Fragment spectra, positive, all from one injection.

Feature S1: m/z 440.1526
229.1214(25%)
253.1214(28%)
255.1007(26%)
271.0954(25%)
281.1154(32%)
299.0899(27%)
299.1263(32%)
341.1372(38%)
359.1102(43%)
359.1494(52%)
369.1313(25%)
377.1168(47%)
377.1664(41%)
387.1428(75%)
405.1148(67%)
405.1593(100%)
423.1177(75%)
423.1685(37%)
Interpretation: Neutral losses: H2O + NH3 to 405.1148. Retention 4.0 min.

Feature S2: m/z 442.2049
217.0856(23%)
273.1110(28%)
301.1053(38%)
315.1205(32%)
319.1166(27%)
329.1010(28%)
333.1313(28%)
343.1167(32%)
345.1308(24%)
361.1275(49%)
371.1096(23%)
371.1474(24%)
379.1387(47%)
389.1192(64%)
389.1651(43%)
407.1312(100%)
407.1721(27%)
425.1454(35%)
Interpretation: Likely formula C21H28O9 ([M+NH4]+, ion C21H32NO9+). Retention 3.9 min.

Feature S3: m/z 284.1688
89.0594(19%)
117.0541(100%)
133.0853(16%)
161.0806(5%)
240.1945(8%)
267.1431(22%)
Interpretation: Tentatively COC(=O)COCCOCCOCCOCCO (C11H22O7, [M+NH4]+). Estimated probability 0.69. Retention 3.2 min.
Peak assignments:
267.1431: C11H23O7+ loss of NH3
133.0853: C6H13O3+ loss of C5H13NO4
117.0541: C5H9O3+ loss of C6H17NO4
89.0594: C4H9O2+ loss of C7H17NO5
Structure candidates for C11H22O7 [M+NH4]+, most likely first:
COC(=O)COCCOCCOCCOCCO: 0.69
something else: 0.31

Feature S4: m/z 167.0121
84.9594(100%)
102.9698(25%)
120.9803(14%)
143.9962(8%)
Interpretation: Reads as inorganic or metal-containing ion. Estimated probability 0.80. Retention 3.7 min.

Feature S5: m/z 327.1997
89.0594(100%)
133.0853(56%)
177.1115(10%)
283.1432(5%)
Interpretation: [M+H]+ of C14H30O8; a weak lead is heptaethylene glycol, OCCOCCOCCOCCOCCOCCOCCO or something close to it. Estimated probability 0.69. Retention 3.2 min.
Peak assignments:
177.1115: C8H17O4+ loss of C6H14O4
133.0853: C6H13O3+ loss of C8H18O5
89.0594: C4H9O2+
Structure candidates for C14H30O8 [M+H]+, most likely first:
heptaethylene glycol, OCCOCCOCCOCCOCCOCCOCCO: 0.14
something else: 0.86

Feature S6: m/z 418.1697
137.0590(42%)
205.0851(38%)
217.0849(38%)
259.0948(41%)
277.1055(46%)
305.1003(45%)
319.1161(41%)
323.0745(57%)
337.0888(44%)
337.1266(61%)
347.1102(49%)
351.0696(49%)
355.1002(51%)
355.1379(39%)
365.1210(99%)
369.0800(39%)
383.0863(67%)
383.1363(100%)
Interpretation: Likely formula C18H24O10 ([M+NH4]+, ion C18H28NO10+). Estimated probability 0.92. Retention 3.5 min.
Peak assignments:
365.1210: C18H21O8+ loss of 2 H2O + NH3
355.1379: C17H23O8+ loss of CH5NO2
355.1002: C16H19O9+ loss of C2H9NO
347.1102: C18H19O7+ loss of H9NO3
337.1266: C17H21O7+ loss of CH7NO3
323.0745: C15H15O8+ loss of C3H13NO2
319.1161: C17H19O6+ loss of CH9NO4
305.1003: C16H17O6+ loss of C2H11NO4
277.1055: C15H17O5+ loss of C3H11NO5
259.0948: C15H15O4+ loss of C3H13NO6
217.0849: C13H13O3+
205.0851: C12H13O3+
137.0590: C8H9O2+

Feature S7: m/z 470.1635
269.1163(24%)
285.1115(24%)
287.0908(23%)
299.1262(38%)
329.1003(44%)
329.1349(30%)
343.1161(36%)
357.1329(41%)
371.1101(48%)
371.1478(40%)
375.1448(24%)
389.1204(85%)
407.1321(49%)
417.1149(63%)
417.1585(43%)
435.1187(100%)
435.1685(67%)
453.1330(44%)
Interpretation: Tentative composition C21H28NO11+. This scan alone may not settle the call. Estimated probability 0.80. Retention 3.8 min.
Peak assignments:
407.1321: C20H23O9+ loss of CH5NO2
389.1204: C20H21O8+ loss of CH7NO3
371.1101: C20H19O7+ loss of CH9NO4
357.1329: C20H21O6+ loss of CH7NO5
343.1161: C19H19O6+ loss of C2H9NO5
329.1003: C18H17O6+ loss of C3H11NO5
299.1262: C18H19O4+ loss of C3H9NO7
287.0908: C16H15O5+ loss of C5H13NO6
285.1115: C17H17O4+ loss of C4H11NO7
269.1163: C17H17O3+

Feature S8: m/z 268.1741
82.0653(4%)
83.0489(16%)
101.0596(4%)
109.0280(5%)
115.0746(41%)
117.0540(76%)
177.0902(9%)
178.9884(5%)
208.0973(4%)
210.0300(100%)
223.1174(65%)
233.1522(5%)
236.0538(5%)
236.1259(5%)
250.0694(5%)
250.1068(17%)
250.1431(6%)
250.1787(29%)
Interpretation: Likely formula C11H22O6 ([M+NH4]+, ion C11H26NO6+). This scan alone may not settle the call. Estimated probability 0.90. Retention 2.8 min.
Peak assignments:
223.1174: C9H19O6+ loss of C2H7N
117.0540: C5H9O3+ loss of C6H17NO3
115.0746: C6H11O2+ loss of C5H15NO4
109.0280: C6H5O2+ loss of C5H21NO4
101.0596: C5H9O2+ loss of C6H17NO4
83.0489: C5H7O+ loss of C6H19NO5

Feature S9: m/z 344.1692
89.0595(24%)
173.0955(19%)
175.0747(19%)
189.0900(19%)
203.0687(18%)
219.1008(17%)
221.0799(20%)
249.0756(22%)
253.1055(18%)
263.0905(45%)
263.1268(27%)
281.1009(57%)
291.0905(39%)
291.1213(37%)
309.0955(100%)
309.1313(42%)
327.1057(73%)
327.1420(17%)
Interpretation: Likely formula C16H22O7 ([M+NH4]+, ion C16H26NO7+). Estimated probability 0.96. Retention 3.0 min.
Peak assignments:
327.1420: C16H23O7+ loss of NH3
309.1313: C16H21O6+ loss of H2O + NH3
291.1213: C16H19O5+ loss of 2 H2O + NH3
281.1009: C14H17O6+ loss of C2H9NO
263.1268: C15H19O4+ loss of CH7NO3
263.0905: C14H15O5+ loss of C2H11NO2
253.1055: C13H17O5+ loss of C3H9NO2
249.0756: C13H13O5+ loss of C3H13NO2
219.1008: C13H15O3+ loss of C3H11NO4
189.0900: C12H13O2+ loss of C4H13NO5
175.0747: C11H11O2+ loss of C5H15NO5
173.0955: C12H13O+ loss of C4H13NO6
89.0595: C4H9O2+

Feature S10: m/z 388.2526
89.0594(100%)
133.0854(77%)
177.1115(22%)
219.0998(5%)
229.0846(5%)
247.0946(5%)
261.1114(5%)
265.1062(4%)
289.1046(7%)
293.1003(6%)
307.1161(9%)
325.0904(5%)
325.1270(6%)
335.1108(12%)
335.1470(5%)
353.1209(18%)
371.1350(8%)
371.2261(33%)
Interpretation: Likely Octaethylene glycol, OCCOCCOCCOCCOCCOCCOCCOCCO (C16H34O9, [M+NH4]+). Estimated probability 0.86. Retention 3.6 min.
Peak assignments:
371.2261: C16H35O9+ loss of NH3
177.1115: C8H17O4+ from *CCOCCOCCOCCO
133.0854: C6H13O3+ from *CCOCCOCCO
89.0594: C4H9O2+ from *CCOCCO
Structure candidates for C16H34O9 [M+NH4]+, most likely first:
Octaethylene glycol, OCCOCCOCCOCCOCCOCCOCCOCCO: 0.86
something else: 0.14

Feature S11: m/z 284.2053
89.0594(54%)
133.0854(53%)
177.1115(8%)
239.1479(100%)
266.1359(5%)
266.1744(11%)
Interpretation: Tentatively 3,6,9,12,15-Pentaoxaheptadecan-1-ol, CCOCCOCCOCCOCCOCCO (C12H26O6, [M+NH4]+). Estimated probability 0.53. Retention 2.3 min.
Peak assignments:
239.1479: C10H23O6+ loss of C2H7N
133.0854: C6H13O3+ loss of C6H17NO3
89.0594: C4H9O2+ loss of C8H21NO4
Structure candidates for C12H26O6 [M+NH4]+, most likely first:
3,6,9,12,15-Pentaoxaheptadecan-1-ol, CCOCCOCCOCCOCCOCCO: 0.53
something else: 0.47

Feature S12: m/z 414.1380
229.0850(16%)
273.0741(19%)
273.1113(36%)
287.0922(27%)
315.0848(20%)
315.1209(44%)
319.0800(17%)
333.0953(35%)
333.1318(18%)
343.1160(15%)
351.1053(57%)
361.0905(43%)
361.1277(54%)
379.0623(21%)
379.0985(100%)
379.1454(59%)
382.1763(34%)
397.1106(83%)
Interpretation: Reads as metal adduct ion. Estimated probability 0.64. Retention 2.5 min.

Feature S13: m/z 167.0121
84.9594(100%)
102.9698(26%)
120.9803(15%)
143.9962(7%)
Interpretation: Reads as inorganic or metal-containing ion. Estimated probability 0.80. Retention 2.7 min.

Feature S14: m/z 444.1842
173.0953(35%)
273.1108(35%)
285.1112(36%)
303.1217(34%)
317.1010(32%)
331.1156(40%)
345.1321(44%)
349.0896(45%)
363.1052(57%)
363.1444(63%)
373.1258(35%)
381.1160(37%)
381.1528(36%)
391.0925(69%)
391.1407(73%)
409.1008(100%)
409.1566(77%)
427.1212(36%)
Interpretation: Likely formula C20H26O10 ([M+NH4]+, ion C20H30NO10+). Estimated probability 0.89. Retention 4.0 min.
Peak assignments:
381.1528: C19H25O8+ loss of CH5NO2
381.1160: C18H21O9+ loss of C2H9NO
373.1258: C20H21O7+ loss of H9NO3
363.1052: C18H19O8+ loss of C2H11NO2
349.0896: C17H17O8+ loss of C3H13NO2
345.1321: C19H21O6+ loss of CH9NO4
331.1156: C18H19O6+ loss of C2H11NO4
317.1010: C17H17O6+ loss of C3H13NO4
303.1217: C17H19O5+ loss of C3H11NO5
285.1112: C17H17O4+ loss of C3H13NO6
173.0953: C12H13O+

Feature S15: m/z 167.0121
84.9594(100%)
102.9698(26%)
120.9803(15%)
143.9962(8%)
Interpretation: Reads as inorganic or metal-containing ion. Estimated probability 0.80. Retention 3.3 min.

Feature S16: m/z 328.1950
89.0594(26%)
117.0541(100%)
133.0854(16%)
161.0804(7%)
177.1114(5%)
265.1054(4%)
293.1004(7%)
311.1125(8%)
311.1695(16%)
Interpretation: [M+NH4]+ of C13H26O8; a weak lead is COC(=O)COCCOCCOCCOCCOCCO or something close to it. Estimated probability 0.52. Retention 3.8 min.
Peak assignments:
311.1695: C13H27O8+ loss of NH3
177.1114: C8H17O4+ loss of C5H13NO4
161.0804: C7H13O4+ loss of C6H17NO4
133.0854: C6H13O3+ loss of C7H17NO5
117.0541: C5H9O3+
89.0594: C4H9O2+
Structure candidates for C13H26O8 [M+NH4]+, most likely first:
COC(=O)COCCOCCOCCOCCOCCO: 0.24
something else: 0.76

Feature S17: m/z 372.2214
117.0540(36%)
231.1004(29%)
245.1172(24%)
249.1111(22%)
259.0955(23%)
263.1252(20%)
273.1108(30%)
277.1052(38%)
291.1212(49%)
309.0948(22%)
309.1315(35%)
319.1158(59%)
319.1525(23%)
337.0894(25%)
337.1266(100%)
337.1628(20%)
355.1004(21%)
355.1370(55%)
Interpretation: Likely formula C15H30O9 ([M+NH4]+, ion C15H34NO9+). Much of the strong signal is not assigned to this ion. Retention 4.1 min.

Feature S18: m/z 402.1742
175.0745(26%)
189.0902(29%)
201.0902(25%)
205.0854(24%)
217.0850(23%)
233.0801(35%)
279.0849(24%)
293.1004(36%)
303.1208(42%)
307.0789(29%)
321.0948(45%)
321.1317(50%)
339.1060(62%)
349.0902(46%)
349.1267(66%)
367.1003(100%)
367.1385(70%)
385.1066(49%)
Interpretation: Likely formula C18H24O9 ([M+NH4]+, ion C18H28NO9+). Estimated probability 0.93. Retention 3.3 min.
Peak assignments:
349.1267: C18H21O7+ loss of 2 H2O + NH3
339.1060: C16H19O8+ loss of C2H9NO
321.1317: C17H21O6+ loss of CH7NO3
321.0948: C16H17O7+ loss of C2H11NO2
303.1208: C17H19O5+ loss of CH9NO4
293.1004: C15H17O6+ loss of C3H11NO3
217.0850: C13H13O3+ loss of C5H15NO6
205.0854: C12H13O3+ loss of C6H15NO6
201.0902: C13H13O2+
189.0902: C12H13O2+
175.0745: C11H11O2+

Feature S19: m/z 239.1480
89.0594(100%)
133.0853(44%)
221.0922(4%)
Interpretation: Likely pentaethylene glycol, OCCOCCOCCOCCOCCO (C10H22O6, [M+H]+). Estimated probability 0.85. Retention 2.0 min.
Peak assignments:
133.0853: C6H13O3+ from *CCOCCOCCO
89.0594: C4H9O2+ from *CCOCCO
Structure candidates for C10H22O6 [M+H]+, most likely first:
pentaethylene glycol, OCCOCCOCCOCCOCCO: 0.85
something else: 0.15

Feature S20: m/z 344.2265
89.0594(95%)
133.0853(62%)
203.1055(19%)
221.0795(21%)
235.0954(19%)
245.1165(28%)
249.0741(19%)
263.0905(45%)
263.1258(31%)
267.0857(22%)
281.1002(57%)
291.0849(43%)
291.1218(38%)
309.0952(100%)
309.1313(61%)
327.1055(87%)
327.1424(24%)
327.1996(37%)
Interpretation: Tentative composition C14H34NO8+. This ion alone may not settle the call. Much of the strong signal is not assigned to this ion. Retention 3.3 min.

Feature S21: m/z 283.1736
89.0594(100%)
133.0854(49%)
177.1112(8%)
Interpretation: Likely Hexaethylene glycol, OCCOCCOCCOCCOCCOCCO (C12H26O7, [M+H]+). Class: Organooxygen compounds. Estimated probability 0.81. Retention 2.7 min.
Peak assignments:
177.1112: C8H17O4+ from *CCOCCOCCOCCO
133.0854: C6H13O3+ from *CCOCCOCCO
89.0594: C4H9O2+ from *CCOCCO
Structure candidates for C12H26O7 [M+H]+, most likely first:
Hexaethylene glycol, OCCOCCOCCOCCOCCOCCO: 0.81
something else: 0.19

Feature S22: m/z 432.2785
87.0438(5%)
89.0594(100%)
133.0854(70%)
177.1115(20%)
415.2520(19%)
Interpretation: Likely Nonaethylene glycol, OCCOCCOCCOCCOCCOCCOCCOCCOCCO (C18H38O10, [M+NH4]+). Class: Organooxygen compounds. Estimated probability 0.87. Retention 3.8 min.
Peak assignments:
415.2520: C18H39O10+ loss of NH3
177.1115: C8H17O4+ from *CCOCCOCCOCCO
133.0854: C6H13O3+ from *CCOCCOCCO
89.0594: C4H9O2+ from *CCOCCO
87.0438: C4H7O2+
Structure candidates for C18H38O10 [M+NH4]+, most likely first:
Nonaethylene glycol, OCCOCCOCCOCCOCCOCCOCCOCCOCCO: 0.87
something else: 0.13

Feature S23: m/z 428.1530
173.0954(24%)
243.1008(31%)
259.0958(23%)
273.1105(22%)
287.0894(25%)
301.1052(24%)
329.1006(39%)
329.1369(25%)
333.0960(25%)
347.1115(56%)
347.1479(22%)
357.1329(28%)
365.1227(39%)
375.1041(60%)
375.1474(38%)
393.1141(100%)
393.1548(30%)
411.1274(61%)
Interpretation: Likely formula C19H22O10 ([M+NH4]+, ion C19H26NO10+). This scan alone may not settle the call. Estimated probability 0.92. Retention 3.3 min.
Peak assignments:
411.1274: C19H23O10+ loss of NH3
365.1227: C18H21O8+ loss of CH5NO2
347.1115: C18H19O7+ loss of CH7NO3
333.0960: C17H17O7+ loss of C2H9NO3
329.1006: C18H17O6+ loss of CH9NO4
301.1052: C17H17O5+ loss of C2H9NO5
287.0894: C16H15O5+ loss of C3H11NO5
273.1105: C16H17O4+ loss of C3H9NO6
259.0958: C15H15O4+ loss of C4H11NO6
243.1008: C15H15O3+ loss of C4H11NO7
173.0954: C12H13O+

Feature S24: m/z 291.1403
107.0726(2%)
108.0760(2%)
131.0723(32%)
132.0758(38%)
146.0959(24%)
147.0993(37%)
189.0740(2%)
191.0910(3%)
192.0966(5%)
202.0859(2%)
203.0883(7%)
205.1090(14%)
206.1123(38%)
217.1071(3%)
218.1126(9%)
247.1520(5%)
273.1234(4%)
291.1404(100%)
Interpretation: Ion formula C16H20NO4+; adduct and structure open. The selected precursor is its M+1 isotope peak. Retention 3.7 min.

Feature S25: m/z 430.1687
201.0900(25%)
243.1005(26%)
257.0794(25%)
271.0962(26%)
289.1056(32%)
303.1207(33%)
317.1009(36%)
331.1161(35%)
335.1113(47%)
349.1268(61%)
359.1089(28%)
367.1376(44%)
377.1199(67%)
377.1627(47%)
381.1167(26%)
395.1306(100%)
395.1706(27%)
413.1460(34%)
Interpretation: Likely formula C19H24O10 ([M+NH4]+, ion C19H28NO10+). Estimated probability 0.94. Retention 4.0 min.
Peak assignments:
381.1167: C18H21O9+ loss of CH7NO
367.1376: C18H23O8+ loss of CH5NO2
349.1268: C18H21O7+ loss of CH7NO3
335.1113: C17H19O7+ loss of C2H9NO3
331.1161: C18H19O6+ loss of CH9NO4
317.1009: C17H17O6+ loss of C2H11NO4
303.1207: C17H19O5+ loss of C2H9NO5
289.1056: C16H17O5+ loss of C3H11NO5
271.0962: C16H15O4+ loss of C3H13NO6
201.0900: C13H13O2+

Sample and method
Source given for the study: environmental samples
Acquired on: Q Exactive
This injection: method: C18 reverse phase, positive mode, Q Exactive; extract: solid phase extraction (PPL), methanol; material: soil dissolved organic matter; setting: Amazon rain-forest soil
Data set: Soil DOM
